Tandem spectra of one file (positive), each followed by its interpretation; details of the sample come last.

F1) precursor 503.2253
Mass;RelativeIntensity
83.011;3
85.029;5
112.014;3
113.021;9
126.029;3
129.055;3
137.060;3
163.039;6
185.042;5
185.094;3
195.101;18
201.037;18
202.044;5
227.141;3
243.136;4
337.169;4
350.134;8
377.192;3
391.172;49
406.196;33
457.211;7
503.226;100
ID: Tentative composition C25H36NaO9+. Eluted at 318 s.
Annotated peaks: 503.226 C25H36NaO9+ (precursor) | 406.196 C20H31NaO7+• | 391.172 C19H28NaO7+ | 350.134 C16H23NaO7+• | 243.136 C14H20NaO2+ | 227.141 C14H20NaO+ | 201.037 C6H10NaO6+ | 195.101 C11H15O3+ | 185.094 C11H14NaO+ | 185.042 C6H10NaO5+ | 163.039 C9H7O3+ | 137.060 C8H9O2+ | 129.055 C6H9O3+ | 113.021 C3H6NaO3+ | 85.029 C4H5O2+ | 83.011 C2H4NaO2+

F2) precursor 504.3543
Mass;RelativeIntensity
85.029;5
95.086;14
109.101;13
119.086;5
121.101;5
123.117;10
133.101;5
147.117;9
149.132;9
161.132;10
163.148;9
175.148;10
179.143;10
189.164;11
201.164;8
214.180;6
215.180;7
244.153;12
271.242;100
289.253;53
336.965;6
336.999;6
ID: Likely formula C26H46O8 ([M+NH4]+, ion C26H50NO8+). Class: Prenol lipids. Eluted at 327 s.
Annotated peaks: 271.242 C20H31+ | 215.180 C16H23+ | 214.180 C12H24NO2+ | 201.164 C15H21+ | 189.164 C14H21+ | 179.143 C12H19O+ | 175.148 C13H19+ | 163.148 C12H19+ | 161.132 C12H17+ | 149.132 C11H17+ | 147.117 C11H15+ | 133.101 C10H13+ | 123.117 C9H15+ | 121.101 C9H13+ | 119.086 C9H11+ | 109.101 C8H13+ | 95.086 C7H11+ | 85.029 C4H5O2+

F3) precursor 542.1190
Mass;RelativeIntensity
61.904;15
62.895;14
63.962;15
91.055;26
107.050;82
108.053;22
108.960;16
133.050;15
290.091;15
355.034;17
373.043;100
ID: Fragments with one fitting formula: 107.050 C7H7O+, 91.055 C7H7+. Commonly read as 91.055 (benzyl or tropylium), though other structures fit. Eluted at 330 s.

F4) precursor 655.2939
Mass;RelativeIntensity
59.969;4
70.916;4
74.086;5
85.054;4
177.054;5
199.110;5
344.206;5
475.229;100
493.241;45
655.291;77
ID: Neutral losses: C6H10O5 to 493.241, C6H12O6 to 475.229. Eluted at 347 s.

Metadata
Species: Gleditsia triacanthos
MS platform: Orbitrap Fusion
Setting: botanical garden, adult live plants
Data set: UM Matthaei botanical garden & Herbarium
